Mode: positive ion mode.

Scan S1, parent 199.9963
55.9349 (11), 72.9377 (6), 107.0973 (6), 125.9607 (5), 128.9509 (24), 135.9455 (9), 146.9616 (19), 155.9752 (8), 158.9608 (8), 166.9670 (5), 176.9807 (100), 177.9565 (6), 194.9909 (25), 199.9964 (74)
Reads as inorganic or metal-containing ion. Confidence 0.80. Retention time: 5 s.

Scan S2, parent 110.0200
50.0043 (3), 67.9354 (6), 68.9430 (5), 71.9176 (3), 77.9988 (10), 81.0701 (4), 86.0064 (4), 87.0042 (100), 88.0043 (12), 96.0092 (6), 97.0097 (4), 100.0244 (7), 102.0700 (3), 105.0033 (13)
Probably not a sample metabolite as such: magnesium adduct ion, MgC2H4N3O+. Confidence 0.91. Retention time: 6 s.

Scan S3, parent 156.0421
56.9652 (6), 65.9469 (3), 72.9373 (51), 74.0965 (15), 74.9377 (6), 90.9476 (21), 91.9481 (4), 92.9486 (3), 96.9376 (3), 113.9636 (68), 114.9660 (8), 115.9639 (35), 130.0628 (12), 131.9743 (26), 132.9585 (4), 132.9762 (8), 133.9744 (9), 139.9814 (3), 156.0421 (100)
Reads as inorganic or metal-containing ion. This scan alone may not settle the call. Confidence 0.78. Retention time: 4 s.

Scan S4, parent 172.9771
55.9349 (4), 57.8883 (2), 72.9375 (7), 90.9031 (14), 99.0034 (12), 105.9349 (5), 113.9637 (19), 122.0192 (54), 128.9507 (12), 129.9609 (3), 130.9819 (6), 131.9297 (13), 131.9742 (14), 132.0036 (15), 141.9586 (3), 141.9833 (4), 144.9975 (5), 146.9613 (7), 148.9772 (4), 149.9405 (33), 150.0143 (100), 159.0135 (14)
Reads as inorganic or metal-containing ion. Confidence 0.80. Retention time: 18 s.

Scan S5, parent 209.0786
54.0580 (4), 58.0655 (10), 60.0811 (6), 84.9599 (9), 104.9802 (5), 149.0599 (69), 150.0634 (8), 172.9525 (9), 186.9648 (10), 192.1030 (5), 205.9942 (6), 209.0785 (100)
No confident match or formula. Retention time: 17 s.

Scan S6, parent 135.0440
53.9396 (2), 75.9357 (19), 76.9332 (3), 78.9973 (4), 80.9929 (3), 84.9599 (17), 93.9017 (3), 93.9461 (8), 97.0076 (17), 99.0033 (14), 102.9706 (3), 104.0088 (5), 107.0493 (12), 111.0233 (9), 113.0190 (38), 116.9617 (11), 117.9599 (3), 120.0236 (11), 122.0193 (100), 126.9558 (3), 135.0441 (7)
Neutral losses: CO to 107.0493. Ion formula C8H7O2+; adduct and structure open. Possibly formed in the source. Some main peaks are unassigned, so the spectrum may be mixed. Retention time: 16 s.

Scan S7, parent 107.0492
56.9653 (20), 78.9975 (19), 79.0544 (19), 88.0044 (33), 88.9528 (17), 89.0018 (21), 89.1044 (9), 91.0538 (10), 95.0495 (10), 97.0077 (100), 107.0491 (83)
Neutral losses: CO to 79.0544. Best ion formula, uncertain: C7H7O+. Some main peaks are unassigned, so the spectrum may be mixed. Retention time: 16 s.

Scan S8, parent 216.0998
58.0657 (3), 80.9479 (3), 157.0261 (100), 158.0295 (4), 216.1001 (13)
Neutral losses: C3H9N to 157.0261. Best ion formula, uncertain: C11H15NNaO2+. This scan alone may not settle the call. Confidence 0.87. Retention time: 16 s.

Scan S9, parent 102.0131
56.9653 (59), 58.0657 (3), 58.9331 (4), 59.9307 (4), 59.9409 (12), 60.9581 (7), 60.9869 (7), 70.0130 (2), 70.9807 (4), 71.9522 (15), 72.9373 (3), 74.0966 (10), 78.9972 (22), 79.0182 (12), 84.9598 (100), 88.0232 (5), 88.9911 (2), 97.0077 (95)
Reads as inorganic or metal-containing ion. Confidence 0.80. Retention time: 19 s.

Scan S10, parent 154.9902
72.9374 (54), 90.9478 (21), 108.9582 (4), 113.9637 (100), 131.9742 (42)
Reads as inorganic or metal-containing ion. Confidence 0.80. Retention time: 3 s.

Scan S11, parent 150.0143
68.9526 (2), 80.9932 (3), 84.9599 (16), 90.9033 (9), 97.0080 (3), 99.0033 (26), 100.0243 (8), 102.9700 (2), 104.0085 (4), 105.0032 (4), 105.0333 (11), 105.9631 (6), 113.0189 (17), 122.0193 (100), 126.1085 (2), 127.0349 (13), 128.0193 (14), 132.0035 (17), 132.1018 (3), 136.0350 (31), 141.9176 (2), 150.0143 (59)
Probably not a sample metabolite as such: magnesium adduct ion, MgC4H7O3Na+. Confidence 0.62. Retention time: 18 s.

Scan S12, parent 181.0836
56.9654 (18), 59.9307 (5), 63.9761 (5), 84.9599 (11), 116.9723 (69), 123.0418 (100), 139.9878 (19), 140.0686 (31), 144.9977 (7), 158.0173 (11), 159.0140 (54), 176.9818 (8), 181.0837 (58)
Best ion formula, uncertain: C8H14NaO3+. This spectrum alone may not be enough to confirm it. Some main peaks are unassigned, so the spectrum may be mixed. Retention time: 17 s.

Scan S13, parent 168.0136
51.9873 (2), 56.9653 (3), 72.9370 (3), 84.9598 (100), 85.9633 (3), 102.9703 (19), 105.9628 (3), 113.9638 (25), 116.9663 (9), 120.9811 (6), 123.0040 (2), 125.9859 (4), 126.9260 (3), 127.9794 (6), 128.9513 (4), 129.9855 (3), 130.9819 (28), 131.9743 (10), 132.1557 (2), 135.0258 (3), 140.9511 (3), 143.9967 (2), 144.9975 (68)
Reads as inorganic or metal-containing ion. Confidence 0.80. Retention time: 22 s.

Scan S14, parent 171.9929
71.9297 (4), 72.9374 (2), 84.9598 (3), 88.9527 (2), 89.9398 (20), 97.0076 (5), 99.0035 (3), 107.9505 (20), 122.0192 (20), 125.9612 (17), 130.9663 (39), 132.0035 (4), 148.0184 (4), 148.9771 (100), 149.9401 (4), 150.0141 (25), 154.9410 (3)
Reads as inorganic or metal-containing ion. Confidence 0.80. Retention time: 5 s.

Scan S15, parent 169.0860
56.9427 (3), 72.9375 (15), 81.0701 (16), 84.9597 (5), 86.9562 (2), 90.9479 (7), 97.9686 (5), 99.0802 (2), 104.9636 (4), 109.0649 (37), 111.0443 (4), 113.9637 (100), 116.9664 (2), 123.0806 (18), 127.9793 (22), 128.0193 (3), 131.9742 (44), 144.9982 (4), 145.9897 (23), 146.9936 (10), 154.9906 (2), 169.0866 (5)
Neutral losses: CH2O2 to 123.0806, C2H4O2 to 109.0649. Ion C9H13O3+, likely [M+H]+ of C9H12O3; structure open. Some main peaks are unassigned, so the spectrum may be mixed. Retention time: 17 s.

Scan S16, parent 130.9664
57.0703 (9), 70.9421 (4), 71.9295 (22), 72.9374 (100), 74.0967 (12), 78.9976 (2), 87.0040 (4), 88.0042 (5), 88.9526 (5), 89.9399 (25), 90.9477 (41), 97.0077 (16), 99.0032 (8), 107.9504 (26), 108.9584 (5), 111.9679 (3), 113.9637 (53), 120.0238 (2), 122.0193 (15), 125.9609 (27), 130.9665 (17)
Reads as inorganic or metal-containing ion. Confidence 0.80. Retention time: 5 s.

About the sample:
Acquired on: Q Exactive
Preparation in this study: Bile acid standards analysed by reverse-phase C18 UHPLC on a Thermo Q Exactive in positive electrospray mode with MS/MS; sulfadimethoxine internal standard.
Study design: Reference standards of bile acids and related lipids were analysed by LC-MS/MS to build a spectral library. Runs are individual standards, standard mixes, blanks and washes, so no biological comparison is designed.
Method: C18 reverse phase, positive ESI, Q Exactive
Run type: standard
Title: ONR Primary Bile acids
